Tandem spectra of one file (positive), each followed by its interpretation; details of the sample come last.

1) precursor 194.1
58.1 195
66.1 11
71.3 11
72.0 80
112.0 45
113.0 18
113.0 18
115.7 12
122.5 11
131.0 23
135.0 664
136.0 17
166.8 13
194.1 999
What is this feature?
C11H16NO2+; most likely C11H16NO2 as [M]+. No structure assigned. A better scan would help confirm this. Estimated probability 0.76. Retention time: 120 s.
Ranked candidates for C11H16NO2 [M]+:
- (4-carboxyphenyl)methyl-trimethylazanium, C[N+](C)(C)Cc1ccc(C(=O)O)cc1, p=43%
- (3-carboxyphenyl)methyl-trimethylazanium, C[N+](C)(C)Cc1cccc(C(=O)O)c1, p=3%
- something else, p=54%

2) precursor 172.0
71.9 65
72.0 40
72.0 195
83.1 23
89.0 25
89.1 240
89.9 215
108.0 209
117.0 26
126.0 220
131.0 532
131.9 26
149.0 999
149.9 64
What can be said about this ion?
Likely inorganic or metal-containing ion. A better scan would help confirm this. Estimated probability 0.78. Retention time: 124 s.

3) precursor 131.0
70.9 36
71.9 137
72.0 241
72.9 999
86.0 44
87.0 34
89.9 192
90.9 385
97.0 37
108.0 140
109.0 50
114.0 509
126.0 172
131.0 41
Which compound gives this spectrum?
Likely inorganic or metal-containing ion. A better scan would help confirm this. Estimated probability 0.78. Retention time: 126 s.

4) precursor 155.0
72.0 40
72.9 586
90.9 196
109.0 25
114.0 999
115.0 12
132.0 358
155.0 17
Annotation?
Likely inorganic or metal-containing ion. A better scan would help confirm this. Estimated probability 0.76. Retention time: 133 s.

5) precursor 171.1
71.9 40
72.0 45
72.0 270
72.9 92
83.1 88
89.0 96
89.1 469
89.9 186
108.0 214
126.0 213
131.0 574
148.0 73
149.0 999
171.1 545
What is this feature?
Ion formula probably C9H19N2O+. A better scan would help confirm this. Retention time: 138 s.

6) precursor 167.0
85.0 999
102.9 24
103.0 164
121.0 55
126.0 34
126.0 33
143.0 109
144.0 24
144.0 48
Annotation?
Reads as calcium adduct ion (CaC5H7N2O2+). A better scan would help confirm this. Estimated probability 0.82. Retention time: 140 s.

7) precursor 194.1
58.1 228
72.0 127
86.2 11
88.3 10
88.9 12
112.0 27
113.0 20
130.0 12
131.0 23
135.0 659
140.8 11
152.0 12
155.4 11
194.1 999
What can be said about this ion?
C11H16NO2+; most likely C11H16NO2 as [M]+. No structure assigned. A better scan would help confirm this. Estimated probability 0.76. Retention time: 141 s.
Ranked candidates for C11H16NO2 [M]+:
- (4-carboxyphenyl)methyl-trimethylazanium, C[N+](C)(C)Cc1ccc(C(=O)O)cc1, p=43%
- (3-carboxyphenyl)methyl-trimethylazanium, C[N+](C)(C)Cc1cccc(C(=O)O)c1, p=3%
- something else, p=54%

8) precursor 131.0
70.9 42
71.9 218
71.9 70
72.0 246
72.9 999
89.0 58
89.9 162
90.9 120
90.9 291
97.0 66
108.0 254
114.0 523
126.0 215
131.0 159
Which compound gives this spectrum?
Reads as iron adduct ion (FeC2H5NO2+). A better scan would help confirm this. Estimated probability 0.95. Retention time: 151 s.

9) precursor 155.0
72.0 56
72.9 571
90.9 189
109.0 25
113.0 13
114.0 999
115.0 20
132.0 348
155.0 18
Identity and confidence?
Likely inorganic or metal-containing ion. A better scan would help confirm this. Estimated probability 0.77. Retention time: 154 s.

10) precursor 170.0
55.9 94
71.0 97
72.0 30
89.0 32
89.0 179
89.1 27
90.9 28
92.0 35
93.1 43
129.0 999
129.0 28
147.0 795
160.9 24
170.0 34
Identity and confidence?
Likely inorganic or metal-containing ion. A better scan would help confirm this. Estimated probability 0.77. Retention time: 154 s.

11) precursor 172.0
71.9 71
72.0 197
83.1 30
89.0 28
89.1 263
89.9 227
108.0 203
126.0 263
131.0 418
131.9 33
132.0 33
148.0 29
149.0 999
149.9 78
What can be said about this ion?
Likely inorganic or metal-containing ion. A better scan would help confirm this. Estimated probability 0.78. Retention time: 170 s.

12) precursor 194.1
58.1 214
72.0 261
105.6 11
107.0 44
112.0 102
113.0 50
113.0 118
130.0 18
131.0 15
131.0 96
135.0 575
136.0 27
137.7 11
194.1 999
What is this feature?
C11H16NO2+; most likely C11H16NO2 as [M]+. No structure assigned. A better scan would help confirm this. Estimated probability 0.75. Retention time: 172 s.
Ranked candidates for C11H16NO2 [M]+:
- (4-carboxyphenyl)methyl-trimethylazanium, C[N+](C)(C)Cc1ccc(C(=O)O)cc1, p=43%
- (3-carboxyphenyl)methyl-trimethylazanium, C[N+](C)(C)Cc1cccc(C(=O)O)c1, p=3%
- something else, p=54%

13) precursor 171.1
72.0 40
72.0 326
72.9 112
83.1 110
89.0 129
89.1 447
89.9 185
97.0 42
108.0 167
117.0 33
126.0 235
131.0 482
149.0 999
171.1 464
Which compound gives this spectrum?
Ion formula C9H19N2O+; adduct and structure open. A better scan would help confirm this. Retention time: 177 s.

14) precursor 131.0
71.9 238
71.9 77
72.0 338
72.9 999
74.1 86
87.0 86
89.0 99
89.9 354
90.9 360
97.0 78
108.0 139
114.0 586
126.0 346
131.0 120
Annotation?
Reads as iron adduct ion (FeC2H5NO2+). A better scan would help confirm this. Estimated probability 0.95. Retention time: 183 s.

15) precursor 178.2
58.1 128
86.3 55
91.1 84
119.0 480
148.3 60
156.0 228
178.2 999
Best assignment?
Ion formula probably C12H20N+. A better scan would help confirm this. Retention time: 186 s.

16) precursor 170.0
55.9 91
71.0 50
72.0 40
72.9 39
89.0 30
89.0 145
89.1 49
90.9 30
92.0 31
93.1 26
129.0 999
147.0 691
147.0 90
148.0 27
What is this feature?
Likely inorganic or metal-containing ion. A better scan would help confirm this. Estimated probability 0.78. Retention time: 192 s.

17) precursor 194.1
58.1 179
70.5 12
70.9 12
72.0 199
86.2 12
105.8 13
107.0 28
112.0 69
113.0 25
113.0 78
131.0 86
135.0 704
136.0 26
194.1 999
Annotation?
C11H16NO2+; most likely C11H16NO2 as [M]+. No structure assigned. A better scan would help confirm this. Estimated probability 0.76. Retention time: 192 s.
Ranked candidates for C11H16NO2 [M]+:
- (4-carboxyphenyl)methyl-trimethylazanium, C[N+](C)(C)Cc1ccc(C(=O)O)cc1, p=43%
- (3-carboxyphenyl)methyl-trimethylazanium, C[N+](C)(C)Cc1cccc(C(=O)O)c1, p=3%
- something else, p=54%

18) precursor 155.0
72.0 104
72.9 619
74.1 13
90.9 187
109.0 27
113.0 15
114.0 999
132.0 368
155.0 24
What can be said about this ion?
Likely inorganic or metal-containing ion. A better scan would help confirm this. Estimated probability 0.77. Retention time: 198 s.

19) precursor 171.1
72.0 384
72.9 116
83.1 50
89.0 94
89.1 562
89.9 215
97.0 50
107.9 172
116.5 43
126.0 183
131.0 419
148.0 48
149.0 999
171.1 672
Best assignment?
Ion formula C9H19N2O+; adduct and structure open. A better scan would help confirm this. Retention time: 202 s.

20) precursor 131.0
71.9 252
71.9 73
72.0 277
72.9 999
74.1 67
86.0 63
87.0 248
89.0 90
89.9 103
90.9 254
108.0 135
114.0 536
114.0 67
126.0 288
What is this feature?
Reads as iron adduct ion (FeC2H5NO2+). A better scan would help confirm this. Estimated probability 0.95. Retention time: 204 s.

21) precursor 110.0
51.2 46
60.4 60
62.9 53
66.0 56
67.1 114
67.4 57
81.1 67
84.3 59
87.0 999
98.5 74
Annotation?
Reads as magnesium adduct ion (MgC2H4N3O+). A better scan would help confirm this. Estimated probability 0.89. Retention time: 206 s.

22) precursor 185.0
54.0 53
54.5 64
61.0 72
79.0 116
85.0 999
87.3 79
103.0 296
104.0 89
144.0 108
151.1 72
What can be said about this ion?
Reads as calcium adduct ion (CaC5H9N2O3+). A better scan would help confirm this. Estimated probability 0.90. Retention time: 215 s.

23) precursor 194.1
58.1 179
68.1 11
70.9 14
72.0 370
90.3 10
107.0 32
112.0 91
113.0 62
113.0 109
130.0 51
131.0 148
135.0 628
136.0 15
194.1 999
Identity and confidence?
C11H16NO2+; most likely C11H16NO2 as [M]+. No structure assigned. A better scan would help confirm this. Estimated probability 0.76. Retention time: 223 s.
Ranked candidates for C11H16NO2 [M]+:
- (4-carboxyphenyl)methyl-trimethylazanium, C[N+](C)(C)Cc1ccc(C(=O)O)cc1, p=43%
- (3-carboxyphenyl)methyl-trimethylazanium, C[N+](C)(C)Cc1cccc(C(=O)O)c1, p=3%
- something else, p=54%

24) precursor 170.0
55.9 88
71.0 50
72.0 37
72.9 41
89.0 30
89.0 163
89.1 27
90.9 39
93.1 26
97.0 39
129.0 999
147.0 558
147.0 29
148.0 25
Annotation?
Likely inorganic or metal-containing ion. A better scan would help confirm this. Estimated probability 0.78. Retention time: 227 s.

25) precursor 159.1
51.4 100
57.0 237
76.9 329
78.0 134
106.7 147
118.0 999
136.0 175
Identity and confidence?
Likely inorganic or metal-containing ion. A better scan would help confirm this. Estimated probability 0.67. Retention time: 229 s.

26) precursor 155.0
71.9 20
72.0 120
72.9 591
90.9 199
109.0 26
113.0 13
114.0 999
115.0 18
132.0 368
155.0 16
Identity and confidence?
Likely inorganic or metal-containing ion. A better scan would help confirm this. Estimated probability 0.76. Retention time: 232 s.

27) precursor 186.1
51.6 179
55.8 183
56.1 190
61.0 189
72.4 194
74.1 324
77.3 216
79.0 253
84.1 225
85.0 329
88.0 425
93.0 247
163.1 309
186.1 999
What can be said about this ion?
Ion formula C10H20NS+; adduct and structure open. A better scan would help confirm this. Retention time: 236 s.

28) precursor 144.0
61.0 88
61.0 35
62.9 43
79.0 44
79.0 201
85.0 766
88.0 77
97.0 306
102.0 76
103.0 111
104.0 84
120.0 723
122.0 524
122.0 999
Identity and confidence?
Likely inorganic or metal-containing ion. A better scan would help confirm this. Estimated probability 0.78. Retention time: 244 s.

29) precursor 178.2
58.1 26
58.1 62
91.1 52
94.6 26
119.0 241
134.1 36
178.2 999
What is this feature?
Ion formula probably C12H20N+. A better scan would help confirm this. Retention time: 253 s.

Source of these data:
Mass spectrometer: Q Exactive
Method: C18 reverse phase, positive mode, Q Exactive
Run type: blank
Study: CMI - SEED - Cecum Metabolomics
Repository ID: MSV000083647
